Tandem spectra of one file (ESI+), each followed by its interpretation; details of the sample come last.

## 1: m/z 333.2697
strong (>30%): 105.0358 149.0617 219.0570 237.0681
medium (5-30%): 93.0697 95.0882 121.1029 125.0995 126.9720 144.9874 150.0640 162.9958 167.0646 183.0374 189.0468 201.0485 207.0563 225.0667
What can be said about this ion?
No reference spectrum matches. No formula scored well. By mass alone: 121.1029 C9H13+. Retention 5.4 min.

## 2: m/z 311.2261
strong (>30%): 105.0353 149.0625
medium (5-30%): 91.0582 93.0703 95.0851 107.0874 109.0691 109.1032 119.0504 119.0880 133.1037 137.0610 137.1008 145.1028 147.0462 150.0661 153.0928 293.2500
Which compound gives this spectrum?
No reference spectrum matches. No formula scored well. By mass alone: 109.1032 C8H13+, 107.0874 C8H11+. Retention 5.5 min.

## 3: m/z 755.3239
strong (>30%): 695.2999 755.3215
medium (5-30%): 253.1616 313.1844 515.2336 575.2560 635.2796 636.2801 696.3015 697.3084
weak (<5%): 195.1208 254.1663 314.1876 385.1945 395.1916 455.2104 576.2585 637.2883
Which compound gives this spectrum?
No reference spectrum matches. No formula scored well. Mass differences fit C2H4O2 to 695.2999, C6H12O6 to 575.2560. Retention 5.5 min.

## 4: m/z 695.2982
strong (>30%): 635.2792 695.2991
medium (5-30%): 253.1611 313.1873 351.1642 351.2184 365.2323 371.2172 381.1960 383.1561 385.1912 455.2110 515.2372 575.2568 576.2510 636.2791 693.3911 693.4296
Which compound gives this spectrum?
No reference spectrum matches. No formula scored well. Mass differences fit C2H4O2 to 635.2792, C6H12O6 to 515.2372. Retention 5.5 min.

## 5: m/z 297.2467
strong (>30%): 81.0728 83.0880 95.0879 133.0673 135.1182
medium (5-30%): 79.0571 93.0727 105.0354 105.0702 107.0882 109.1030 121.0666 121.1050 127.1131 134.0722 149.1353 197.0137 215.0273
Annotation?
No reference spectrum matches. No formula scored well. By mass alone: 135.1182 C10H15+, 109.1030 C8H13+. Retention 5.5 min.

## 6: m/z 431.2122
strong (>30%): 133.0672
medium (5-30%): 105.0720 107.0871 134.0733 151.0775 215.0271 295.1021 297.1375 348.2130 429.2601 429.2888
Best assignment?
Best ion formula, uncertain: C24H31O7+. A better scan would help confirm this. Much of the strong signal is not assigned to this ion. Retention 5.5 min.

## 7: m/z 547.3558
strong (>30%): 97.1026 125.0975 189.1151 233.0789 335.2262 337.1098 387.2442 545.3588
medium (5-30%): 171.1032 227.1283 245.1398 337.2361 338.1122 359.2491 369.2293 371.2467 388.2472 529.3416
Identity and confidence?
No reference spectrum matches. No formula scored well. Mass differences fit H2O to 529.3416. By mass alone: 97.1026 C7H13+. Retention 5.6 min.

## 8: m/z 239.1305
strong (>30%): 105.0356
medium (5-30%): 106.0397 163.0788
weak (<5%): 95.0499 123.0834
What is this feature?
Best ion formula, uncertain: C13H19O4+. A better scan would help confirm this. Much of the strong signal is not assigned to this ion. Retention 5.6 min.

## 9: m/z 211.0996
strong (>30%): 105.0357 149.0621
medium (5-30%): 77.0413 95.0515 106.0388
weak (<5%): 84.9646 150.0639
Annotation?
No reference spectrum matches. Formula candidates: C8H19O4S+ 0.23. Retention 5.6 min.

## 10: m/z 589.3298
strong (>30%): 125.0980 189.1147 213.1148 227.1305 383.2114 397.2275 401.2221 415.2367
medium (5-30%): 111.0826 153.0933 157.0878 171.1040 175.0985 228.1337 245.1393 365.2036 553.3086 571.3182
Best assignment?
Best ion formula, uncertain: C29H49O12+. Another ion of the same compound would help confirm this. Confidence 0.74. Retention 5.6 min.
Peak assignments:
- m/z 571.3182 C29H47O11+ loss of H2O
- m/z 415.2367 C21H35O8+
- m/z 401.2221 C20H33O8+
- m/z 397.2275 C21H33O7+
- m/z 383.2114 C20H31O7+
- m/z 245.1393 C12H21O5+
- m/z 227.1305 C12H19O4+
- m/z 213.1148 C11H17O4+
- m/z 189.1147 C9H17O4+
- m/z 175.0985 C8H15O4+
- m/z 157.0878 C8H13O3+
- m/z 125.0980 C8H13O+

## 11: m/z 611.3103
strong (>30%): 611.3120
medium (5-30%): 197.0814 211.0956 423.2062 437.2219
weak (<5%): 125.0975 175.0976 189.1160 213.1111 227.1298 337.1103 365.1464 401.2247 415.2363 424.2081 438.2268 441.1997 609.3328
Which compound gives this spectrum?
Best ion formula, uncertain: C29H48NaO12+. Retention 5.6 min.
Peak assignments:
- m/z 611.3120 C29H48NaO12+ precursor
- m/z 437.2219 C23H33O8+
- m/z 423.2062 C22H31O8+
- m/z 415.2363 C21H35O8+
- m/z 227.1298 C12H19O4+
- m/z 197.0814 C10H13O4+
- m/z 175.0976 C8H15O4+
- m/z 125.0975 C8H13O+

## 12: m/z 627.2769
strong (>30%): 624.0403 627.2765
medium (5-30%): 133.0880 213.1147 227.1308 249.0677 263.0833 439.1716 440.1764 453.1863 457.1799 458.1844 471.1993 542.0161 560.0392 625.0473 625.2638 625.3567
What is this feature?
Best ion formula, uncertain: C29H48KO12+. Another ion of the same compound would help confirm this. Retention 5.6 min.

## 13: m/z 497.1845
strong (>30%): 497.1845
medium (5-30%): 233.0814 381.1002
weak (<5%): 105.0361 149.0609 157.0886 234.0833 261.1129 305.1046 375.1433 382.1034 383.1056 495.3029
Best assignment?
Likely formula C25H30O9 ([M+Na]+, ion C25H30NaO9+). Retention 5.7 min.

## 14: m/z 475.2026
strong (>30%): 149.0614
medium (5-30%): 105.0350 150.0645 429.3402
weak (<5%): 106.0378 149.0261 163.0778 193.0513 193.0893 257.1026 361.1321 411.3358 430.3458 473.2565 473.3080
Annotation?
Likely formula C25H30O9 ([M+H]+, ion C25H31O9+). Class: Benzene and substituted derivatives. Another ion of the same compound would help confirm this. Confidence 0.78. Retention 5.7 min.
Peak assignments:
- m/z 257.1026 C12H17O6+
- m/z 149.0614 C9H9O2+
- m/z 105.0350 C7H5O+

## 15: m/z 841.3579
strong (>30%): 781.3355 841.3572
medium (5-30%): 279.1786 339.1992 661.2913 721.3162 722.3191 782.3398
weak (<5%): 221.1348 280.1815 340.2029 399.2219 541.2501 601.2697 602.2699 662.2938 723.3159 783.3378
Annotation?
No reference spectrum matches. No formula scored well. Mass differences fit C2H4O2 to 781.3355, C6H12O6 to 661.2913. Retention 5.7 min.

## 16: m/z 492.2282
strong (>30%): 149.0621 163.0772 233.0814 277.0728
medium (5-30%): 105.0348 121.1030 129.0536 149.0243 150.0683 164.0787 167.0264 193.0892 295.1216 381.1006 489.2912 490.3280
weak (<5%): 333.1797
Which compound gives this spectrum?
Likely formula C25H30O9 ([M+NH4]+, ion C25H34NO9+). Another ion of the same compound would help confirm this. Confidence 0.76. Retention 5.7 min.
Peak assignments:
- m/z 277.0728 C14H13O6+
- m/z 233.0814 C13H13O4+
- m/z 163.0772 C10H11O2+
- m/z 149.0243 C8H5O3+
- m/z 129.0536 C6H9O3+
- m/z 121.1030 C9H13+
- m/z 105.0348 C7H5O+

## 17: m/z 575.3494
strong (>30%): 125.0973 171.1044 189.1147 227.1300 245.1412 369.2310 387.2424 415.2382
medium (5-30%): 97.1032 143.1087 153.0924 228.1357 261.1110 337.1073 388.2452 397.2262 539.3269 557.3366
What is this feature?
Best ion formula, uncertain: C29H51O11+. Retention 5.7 min.
Peak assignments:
- m/z 557.3366 C29H49O10+ loss of H2O
- m/z 539.3269 C29H47O9+ loss of 2 H2O
- m/z 415.2382 C21H35O8+
- m/z 397.2262 C21H33O7+
- m/z 387.2424 C20H35O7+
- m/z 369.2310 C20H33O6+
- m/z 261.1110 C15H17O4+
- m/z 245.1412 C12H21O5+
- m/z 227.1300 C12H19O4+
- m/z 189.1147 C9H17O4+
- m/z 153.0924 C9H13O2+
- m/z 143.1087 C8H15O2+
- m/z 125.0973 C8H13O+
- m/z 97.1032 C7H13+

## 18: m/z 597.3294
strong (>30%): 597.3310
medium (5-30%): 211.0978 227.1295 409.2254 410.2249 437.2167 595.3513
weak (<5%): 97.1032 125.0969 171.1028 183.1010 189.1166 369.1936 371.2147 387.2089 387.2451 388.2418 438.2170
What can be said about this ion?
Best ion formula, uncertain: C29H50NaO11+. Retention 5.7 min.
Peak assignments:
- m/z 597.3310 C29H50NaO11+ precursor
- m/z 437.2167 C21H34NaO8+
- m/z 409.2254 C22H33O7+
- m/z 369.1936 C19H29O7+
- m/z 227.1295 C12H19O4+
- m/z 211.0978 C11H15O4+
- m/z 171.1028 C9H15O3+
- m/z 125.0969 C8H13O+
- m/z 97.1032 C7H13+

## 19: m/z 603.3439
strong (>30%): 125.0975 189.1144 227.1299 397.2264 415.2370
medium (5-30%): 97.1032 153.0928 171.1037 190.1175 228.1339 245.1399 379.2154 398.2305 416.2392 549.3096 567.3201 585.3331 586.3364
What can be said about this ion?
Best ion formula, uncertain: C30H51O12+. Retention 5.8 min.
Peak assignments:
- m/z 585.3331 C30H49O11+ loss of H2O
- m/z 567.3201 C30H47O10+ loss of 2 H2O
- m/z 549.3096 C30H45O9+ loss of 3 H2O
- m/z 415.2370 C21H35O8+
- m/z 397.2264 C21H33O7+
- m/z 379.2154 C21H31O6+
- m/z 245.1399 C12H21O5+
- m/z 227.1299 C12H19O4+
- m/z 189.1144 C9H17O4+
- m/z 171.1037 C9H15O3+
- m/z 153.0928 C9H13O2+
- m/z 125.0975 C8H13O+
- m/z 97.1032 C7H13+

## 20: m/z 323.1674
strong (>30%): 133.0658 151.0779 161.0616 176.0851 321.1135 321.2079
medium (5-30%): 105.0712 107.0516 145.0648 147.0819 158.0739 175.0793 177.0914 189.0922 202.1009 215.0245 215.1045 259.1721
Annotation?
Best ion formula, uncertain: C21H23O3+. A better scan would help confirm this. Confidence 0.88. Retention 5.9 min.
Peak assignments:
- m/z 215.1045 C14H15O2+
- m/z 189.0922 C12H13O2+
- m/z 161.0616 C10H9O2+
- m/z 147.0819 C10H11O+
- m/z 145.0648 C10H9O+
- m/z 133.0658 C9H9O+
- m/z 105.0712 C8H9+

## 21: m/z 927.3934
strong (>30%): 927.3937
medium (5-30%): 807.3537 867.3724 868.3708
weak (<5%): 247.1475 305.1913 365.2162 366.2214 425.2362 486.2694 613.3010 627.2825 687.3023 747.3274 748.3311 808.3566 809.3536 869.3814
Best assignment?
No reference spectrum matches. No formula scored well. Mass differences fit C2H4O2 to 867.3724, C6H12O6 to 747.3274. Retention 5.9 min.

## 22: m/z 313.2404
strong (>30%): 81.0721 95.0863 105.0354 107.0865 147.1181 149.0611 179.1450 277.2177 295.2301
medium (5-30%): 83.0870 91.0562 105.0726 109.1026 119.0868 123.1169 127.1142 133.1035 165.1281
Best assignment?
The ion is C18H33O4+. A better scan would help confirm this. Confidence 0.96. Retention 5.9 min.
Peak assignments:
- m/z 295.2301 C18H31O3+ loss of H2O
- m/z 277.2177 C18H29O2+ loss of 2 H2O
- m/z 179.1450 C12H19O+
- m/z 165.1281 C11H17O+
- m/z 149.0611 C9H9O2+
- m/z 147.1181 C11H15+
- m/z 123.1169 C9H15+
- m/z 119.0868 C9H11+
- m/z 109.1026 C8H13+
- m/z 107.0865 C8H11+
- m/z 105.0354 C7H5O+
- m/z 95.0863 C7H11+
- m/z 91.0562 C7H7+
- m/z 83.0870 C6H11+

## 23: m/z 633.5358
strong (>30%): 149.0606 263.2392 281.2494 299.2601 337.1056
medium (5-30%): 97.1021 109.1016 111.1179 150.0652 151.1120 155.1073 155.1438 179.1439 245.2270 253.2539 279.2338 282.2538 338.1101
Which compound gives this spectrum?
Best ion formula, uncertain: C36H73O8+. A better scan would help confirm this. Confidence 0.85. Retention 6.1 min.
Peak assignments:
- m/z 299.2601 C18H35O3+
- m/z 281.2494 C18H33O2+
- m/z 279.2338 C18H31O2+
- m/z 263.2392 C18H31O+
- m/z 253.2539 C17H33O+
- m/z 245.2270 C18H29+
- m/z 179.1439 C12H19O+
- m/z 155.1438 C10H19O+
- m/z 155.1073 C9H15O2+
- m/z 151.1120 C10H15O+
- m/z 149.0606 C9H9O2+
- m/z 111.1179 C8H15+
- m/z 109.1016 C8H13+
- m/z 97.1021 C7H13+

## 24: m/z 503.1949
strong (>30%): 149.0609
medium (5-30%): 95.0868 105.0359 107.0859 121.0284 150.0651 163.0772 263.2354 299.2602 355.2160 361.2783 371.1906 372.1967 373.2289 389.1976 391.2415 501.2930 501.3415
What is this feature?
Likely formula C26H30O10 ([M+H]+, ion C26H31O10+). A better scan would help confirm this. Confidence 0.72. Retention 6.2 min.
Candidates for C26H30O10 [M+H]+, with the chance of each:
- O=C(CCC(=O)OCCOCCOC(=O)c1ccccc1)OCCOCCOC(=O)c1ccccc1 (in silico): 11%
- none of these: 89%
Peak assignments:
- m/z 389.1976 C22H29O6+
- m/z 163.0772 C10H11O2+
- m/z 149.0609 C9H9O2+
- m/z 121.0284 C7H5O2+
- m/z 107.0859 C8H11+
- m/z 95.0868 C7H11+

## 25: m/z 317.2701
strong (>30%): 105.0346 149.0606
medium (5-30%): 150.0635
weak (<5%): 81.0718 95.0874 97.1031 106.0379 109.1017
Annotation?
Likely formula C18H36O4 ([M+H]+, ion C18H37O4+). Retention 6.2 min.

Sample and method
Source: Homo sapiens
MS platform: maXis
Preparation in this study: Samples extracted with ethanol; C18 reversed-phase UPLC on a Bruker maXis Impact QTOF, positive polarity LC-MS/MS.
Material: oral cavity swab
Method: C18 RP-UPLC maXis Impact positive mode
Clinical group: healthy late preterm infant
Tags: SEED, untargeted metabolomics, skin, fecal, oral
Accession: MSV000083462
